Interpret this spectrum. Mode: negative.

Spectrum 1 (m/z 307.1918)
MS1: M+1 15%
[57.034, 12%]
[87.008, 8%]
[135.081, 5%]
[245.191, 43%] (C17H25O- (loss of CH2O3))
[289.182, 100%] (C18H25O3- (loss of H2O))
[307.192, 58%] (precursor)
What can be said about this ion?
Ion formula probably C18H27O4-. Another ion of the same compound would help confirm this. Elutes at 2.8 min.

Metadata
Organism or sample type: Homo sapiens
Instrument: Thermo Q Exactive HF hybrid Orbitrap
Study design: Global polar stool metabolomics in children at high risk of peanut allergy, comparing those who developed peanut allergy with those who stayed tolerant. Stool was sampled in infancy and again in mid-childhood from the same children.
Preparation in this study: Stool polar metabolite extraction at 10 mg/mL; HILIC (SeQuant ZIC-pHILIC) LC-MS/MS on Thermo Q Exactive HF with data-dependent acquisition.
Clinical group: not peanut allergic (tolerant)
Material: feces
Sample: chromatography: HILIC; SeQuant ZIC-pHILIC (150 x 2.1 mm,5um); allergic infant: Tolerant 8 yrs
Study: Stool global metabolite levels in peanut allergy (Part 2)
